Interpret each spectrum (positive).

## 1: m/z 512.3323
{60.0804, 4.3}[C3H10N+] {85.0278, 1.3} {86.0958, 13.4}[C5H12N+] {104.1063, 73.5}[C5H14NO+] {124.9991, 4.5}[C2H6O4P+] {184.0723, 100.0}[C5H15NO4P+] {258.1089, 1.6} {311.2568, 1.8} {494.3215, 4.9}[C24H49NO7P+ loss of H2O] {512.3318, 15.5}[precursor]
Annotation: A weak lead: LPC 16:0;O, C24H50NO8P, [M+H]+. Estimated probability 0.99. Elutes at 755 s.

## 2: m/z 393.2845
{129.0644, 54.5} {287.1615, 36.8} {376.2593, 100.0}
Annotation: Best ion formula, uncertain: C21H37N4O3+. This scan alone may not settle the call. Elutes at 756 s.

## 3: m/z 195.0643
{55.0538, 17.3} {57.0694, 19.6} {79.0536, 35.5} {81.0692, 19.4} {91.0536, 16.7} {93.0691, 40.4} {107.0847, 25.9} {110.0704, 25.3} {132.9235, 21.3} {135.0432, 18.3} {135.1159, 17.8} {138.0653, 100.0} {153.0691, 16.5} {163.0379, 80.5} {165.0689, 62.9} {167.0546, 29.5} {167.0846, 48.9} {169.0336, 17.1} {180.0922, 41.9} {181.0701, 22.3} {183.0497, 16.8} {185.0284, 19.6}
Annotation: Composition C10H11O4+; not identified further. Elutes at 756 s.

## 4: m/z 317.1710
{55.0538, 50.2}[C4H7+] {67.0537, 52.0}[C5H7+] {69.0694, 57.5}[C5H9+] {71.0850, 72.0}[C5H11+] {81.0693, 65.3}[C6H9+] {91.0536, 64.8}[C7H7+] {93.0693, 48.7}[C7H9+] {105.0693, 59.3}[C8H9+] {119.0849, 46.4}[C9H11+] {129.0693, 46.4}[C10H9+] {131.0849, 47.8}[C10H11+] {133.0641, 49.1}[C9H9O+] {145.0642, 45.6}[C10H9O+] {147.0799, 53.1}[C10H11O+] {155.0849, 45.8}[C12H11+] {159.0799, 57.4}[C11H11O+] {169.1006, 46.8}[C13H13+] {183.1164, 51.1}[C14H15+] {185.0957, 65.4} {215.1428, 71.2} {281.1904, 50.9} {299.2007, 100.0}
Annotation: Best ion formula, uncertain: C17H26NaO4+. This scan alone may not settle the call. Estimated probability 0.88. Elutes at 756 s.

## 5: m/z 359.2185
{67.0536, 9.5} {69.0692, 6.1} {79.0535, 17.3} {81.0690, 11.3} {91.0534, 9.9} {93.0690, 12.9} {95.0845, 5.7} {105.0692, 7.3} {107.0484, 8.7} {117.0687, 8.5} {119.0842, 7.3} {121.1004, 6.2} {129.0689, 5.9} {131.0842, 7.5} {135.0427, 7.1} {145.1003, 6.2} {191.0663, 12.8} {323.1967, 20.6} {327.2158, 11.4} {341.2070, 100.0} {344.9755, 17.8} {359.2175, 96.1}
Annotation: Losses from the precursor: H2O to 341.2070, 2 H2O to 323.1967. Low-mass fragments fit 145.1003 C11H13+, 131.0842 C10H11+, 129.0689 C10H9+, 121.1004 C9H13+, 119.0842 C9H11+, 117.0687 C9H9+, 107.0484 C7H7O+, 105.0692 C8H9+, 95.0845 C7H11+, 93.0690 C7H9+, 91.0534 C7H7+, 81.0690 C6H9+, 79.0535 C6H7+, 69.0692 C5H9+, 67.0536 C5H7+. Ranked ion formulas (unconfirmed): C20H32NaO4+ (89% of fragment height). Elutes at 756 s.

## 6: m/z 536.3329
{60.0805, 4.9}[C3H10N+] {86.0959, 14.8}[C5H12N+] {104.1063, 71.0}[C5H14NO+] {124.9992, 5.0}[C2H6O4P+] {184.0725, 100.0}[C5H15NO4P+] {258.1091, 1.6} {500.3111, 3.3} {518.3219, 15.3}[C26H49NO7P+ loss of H2O]
Annotation: A weak lead: LPC 18:2;O, C26H50NO8P, [M+H]+. Estimated probability 0.95. Elutes at 756 s.

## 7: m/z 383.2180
{57.0694, 13.4}[C4H9+] {67.0537, 11.0}[C5H7+] {69.0695, 12.1}[C5H9+] {79.0536, 9.5}[C6H7+] {81.0692, 54.2}[C6H9+] {83.0849, 11.9}[C6H11+] {91.0537, 11.0}[C7H7+] {93.0692, 14.0}[C7H9+] {95.0847, 27.2}[C7H11+] {97.1003, 12.0}[C7H13+] {101.0591, 11.2}[C5H9O2+] {105.0695, 9.5}[C8H9+] {107.0848, 12.6}[C8H11+] {109.1003, 12.7}[C8H13+] {121.1009, 11.4}[C9H13+] {135.1160, 9.6}[C10H15+] {145.1001, 10.0}[C11H13+] {157.0998, 15.8}[C12H13+] {171.1155, 7.5}[C13H15+] {247.2403, 7.9}[C18H31+] {365.2072, 65.6}[C22H30NaO3+ loss of H2O] {383.2178, 100.0}[precursor]
Annotation: Ion C22H32NaO4+, likely [M+Na]+ of C22H32O4; structure open. Estimated probability 0.89. Elutes at 757 s.

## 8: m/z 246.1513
{55.0175, 7.4}[C3H3O+] {55.0538, 49.7}[C4H7+] {57.0694, 21.7}[C4H9+] {58.9945, 67.8}[C2H3S+] {67.0536, 42.7}[C5H7+] {69.0693, 72.5}[C5H9+] {76.0209, 34.2}[C2H6NS+] {81.0692, 79.5}[C6H9+] {83.0848, 39.7}[C6H11+] {86.9892, 41.7}[C3H3OS+] {87.0256, 55.2}[C4H7S+] {88.0209, 12.1}[C3H6NS+] {88.0385, 6.2}[C3H6NO2+] {101.0411, 23.3}[C5H9S+] {104.9996, 17.6}[C3H5O2S+] {116.0521, 18.4}[C5H10NS+] {123.1161, 12.1}[C9H15+] {142.1581, 100.0}[C9H20N+] {183.1197, 7.1}[C11H19S+ loss of CH5NO2] {200.1458, 47.0}[C11H22NS+ loss of CH2O2] {229.1245, 42.6}[C12H21O2S+ loss of NH3] {246.1515, 29.5}[precursor]
Annotation: [M+H]+ of C12H23NO2S; best candidate, uncertain: 2-octyl-1,3-thiazolidine-4-carboxylic acid, CCCCCCCCC1NC(C(=O)O)CS1. Likely class: Carboxylic acids and derivatives. Estimated probability 0.70. Elutes at 757 s.
Ranked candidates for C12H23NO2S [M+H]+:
2-octyl-1,3-thiazolidine-4-carboxylic acid, CCCCCCCCC1NC(C(=O)O)CS1: 70%
something else: 30%

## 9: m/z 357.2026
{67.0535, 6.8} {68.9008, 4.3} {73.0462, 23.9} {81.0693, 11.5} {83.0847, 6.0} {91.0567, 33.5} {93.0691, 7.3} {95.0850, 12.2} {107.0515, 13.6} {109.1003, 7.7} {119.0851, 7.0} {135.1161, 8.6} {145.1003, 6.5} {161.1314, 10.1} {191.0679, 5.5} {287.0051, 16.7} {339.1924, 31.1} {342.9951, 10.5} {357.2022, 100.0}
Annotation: Ion C20H30NaO4+, likely [M+Na]+ of C20H30O4; structure open. Elutes at 757 s.

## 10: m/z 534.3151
{60.0803, 4.4}[C3H10N+] {86.0957, 21.3}[C5H12N+] {104.1062, 88.6}[C5H14NO+] {124.9987, 4.8}[C2H6O4P+] {146.9811, 4.8} {147.0879, 1.4} {184.0724, 100.0}[C5H15NO4P+] {192.9541, 1.4} {358.2418, 1.7} {369.1088, 1.6} {475.2431, 7.2}[C23H40O8P+ loss of C3H9N] {516.3123, 2.1} {534.3203, 16.5}[precursor]
Annotation: Probably PC 18:2, C26H48NO8P, as [M+H]+. Estimated probability 0.88. Elutes at 757 s.

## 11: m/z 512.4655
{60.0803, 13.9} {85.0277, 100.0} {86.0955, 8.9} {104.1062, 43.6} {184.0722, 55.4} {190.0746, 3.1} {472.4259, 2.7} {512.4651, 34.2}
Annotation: Low-mass fragments fit 104.1062 C5H14NO+, 86.0955 C5H12N+, 85.0277 C4H5O2+, 60.0803 C3H10N+. Often a marker: 104.1062 (choline), 85.0277 (the acylcarnitine marker); isomers are possible. Elutes at 757 s.

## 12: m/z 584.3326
{60.0803, 7.1}[C3H10N+] {86.0957, 19.3}[C5H12N+] {104.1062, 74.7}[C5H14NO+] {124.9990, 6.8}[C2H6O4P+] {146.9809, 1.3} {184.0724, 100.0}[C5H15NO4P+] {401.2649, 1.0} {525.2544, 1.1} {548.3134, 1.9} {566.3242, 7.5}
Annotation: A weak lead: LPC 22:6;O, C30H50NO8P, [M+H]+. Estimated probability 0.59. Elutes at 758 s.

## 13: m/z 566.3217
{60.0802, 5.7}[C3H10N+] {71.0722, 1.3} {86.0956, 18.6}[C5H12N+] {104.1061, 66.6}[C5H14NO+] {124.9990, 6.8}[C2H6O4P+] {163.0143, 1.1} {184.0724, 100.0}[C5H15NO4P+] {258.1102, 1.2} {337.2040, 1.2} {548.3109, 2.2} {566.3243, 4.8}[precursor]
Annotation: A weak lead: PC 22:5, C30H50NO8P, [M+H-H2O]+. Estimated probability 0.50. Elutes at 758 s.

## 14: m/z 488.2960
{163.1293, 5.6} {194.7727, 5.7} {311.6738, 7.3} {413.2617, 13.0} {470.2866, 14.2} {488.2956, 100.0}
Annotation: Composition C26H43NNaO6+; not identified further. This scan alone may not settle the call. Elutes at 758 s.

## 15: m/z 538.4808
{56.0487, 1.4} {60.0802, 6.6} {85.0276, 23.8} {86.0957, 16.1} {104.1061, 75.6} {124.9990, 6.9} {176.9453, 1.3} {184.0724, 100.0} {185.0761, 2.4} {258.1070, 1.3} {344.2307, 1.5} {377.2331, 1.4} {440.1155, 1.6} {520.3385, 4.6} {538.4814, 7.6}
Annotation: Low-mass fragments fit 104.1061 C5H14NO+, 86.0957 C5H12N+, 85.0276 C4H5O2+, 60.0802 C3H10N+. Often a marker: 104.1061 (choline), 85.0276 (the acylcarnitine marker); isomers are possible. Elutes at 759 s.

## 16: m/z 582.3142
{70.9501, 5.5} {86.0957, 22.7}[C5H12N+] {104.1061, 100.0}[C5H14NO+] {146.9810, 16.5}[C2H5NaO4P+] {356.9316, 5.2} {399.2486, 18.0} {455.2502, 5.4}[C22H41NaO6P+] {523.2408, 41.2}[C25H41NaO8P+ loss of C3H9N]
Annotation: A weak lead: PC 20:3, C28H50NO8P, [M+Na]+. Estimated probability 0.59. Elutes at 759 s.

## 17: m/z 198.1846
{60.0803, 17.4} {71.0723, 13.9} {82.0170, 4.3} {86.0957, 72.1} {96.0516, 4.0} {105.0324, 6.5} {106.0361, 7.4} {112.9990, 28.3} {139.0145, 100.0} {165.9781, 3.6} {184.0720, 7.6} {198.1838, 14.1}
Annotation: Best ion formula, uncertain: C12H24NO+. This scan alone may not settle the call. Elutes at 760 s.

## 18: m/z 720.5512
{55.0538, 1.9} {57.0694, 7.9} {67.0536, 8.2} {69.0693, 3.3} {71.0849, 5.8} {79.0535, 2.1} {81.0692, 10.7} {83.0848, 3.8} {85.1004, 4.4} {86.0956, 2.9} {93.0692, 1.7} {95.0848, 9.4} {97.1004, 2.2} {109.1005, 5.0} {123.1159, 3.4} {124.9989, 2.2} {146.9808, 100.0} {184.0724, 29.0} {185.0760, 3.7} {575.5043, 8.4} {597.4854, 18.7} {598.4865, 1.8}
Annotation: Best ion formula, uncertain: C39H79NO8P+. Elutes at 760 s.

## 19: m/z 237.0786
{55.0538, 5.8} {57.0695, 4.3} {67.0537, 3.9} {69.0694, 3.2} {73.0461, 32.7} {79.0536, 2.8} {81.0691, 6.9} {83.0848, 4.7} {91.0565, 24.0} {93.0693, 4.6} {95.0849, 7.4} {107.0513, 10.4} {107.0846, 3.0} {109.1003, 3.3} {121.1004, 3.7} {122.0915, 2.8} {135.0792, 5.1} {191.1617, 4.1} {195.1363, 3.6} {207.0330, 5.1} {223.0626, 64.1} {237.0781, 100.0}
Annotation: Likely siloxane background ion. Estimated probability 0.95. Elutes at 760 s.

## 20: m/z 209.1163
{55.0539, 9.0}[C4H7+] {57.0694, 48.2}[C4H9+] {65.0381, 12.2}[C5H5+] {67.0536, 5.3}[C5H7+] {69.0693, 9.4}[C5H9+] {71.0849, 4.8}[C5H11+] {79.0535, 9.0}[C6H7+] {81.0692, 7.7}[C6H9+] {91.0535, 4.7}[C7H7+] {93.0325, 10.3}[C6H5O+] {93.0690, 9.7}[C7H9+] {95.0847, 4.6}[C7H11+] {107.0482, 6.7}[C7H7O+] {107.0847, 7.1}[C8H11+] {121.0274, 23.0}[C7H5O2+ loss of C5H12O] {135.0430, 74.9}[C8H7O2+ loss of C4H10O] {135.1155, 4.5}[C10H15+ loss of C2H2O3] {139.0380, 84.6}[C7H7O3+ loss of C5H10] {149.0221, 6.3} {153.0536, 100.0}[C8H9O3+ loss of C4H8] {194.1293, 11.1} {209.1161, 93.7}[precursor]
Annotation: Ion C12H17O3+, likely [M+H]+ of C12H16O3; structure open. Estimated probability 0.84. Elutes at 760 s.

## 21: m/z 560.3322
{56.0488, 1.6} {60.0803, 3.2} {86.0957, 14.5}[C5H12N+] {98.0580, 1.3} {104.1062, 68.9}[C5H14NO+] {105.1096, 2.3} {124.9992, 4.4}[C2H6O4P+] {184.0725, 100.0}[C5H15NO4P+] {185.0762, 3.7} {186.0771, 1.7} {258.1081, 1.7} {448.2137, 1.7} {526.3299, 3.5} {544.3398, 12.2}
Annotation: Ion C28H51NO8P+, likely [M+H]+ of C28H50NO8P; structure open. Likely class: Glycerophospholipids. Estimated probability 0.96. Elutes at 760 s.

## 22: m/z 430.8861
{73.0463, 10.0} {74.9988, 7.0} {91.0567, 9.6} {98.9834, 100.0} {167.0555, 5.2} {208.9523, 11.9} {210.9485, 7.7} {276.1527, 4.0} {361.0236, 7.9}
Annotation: Likely inorganic or metal-containing ion. Estimated probability 0.80. Elutes at 761 s.

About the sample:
Species: Homo sapiens
Acquired on: Orbitrap Fusion Lumos
Extract: cold ethanol protein precipitation
Material: plasma (NIST RM 8231 suite)
Group: suite 3 material A
Method: C18 HSS T3, positive mode
Data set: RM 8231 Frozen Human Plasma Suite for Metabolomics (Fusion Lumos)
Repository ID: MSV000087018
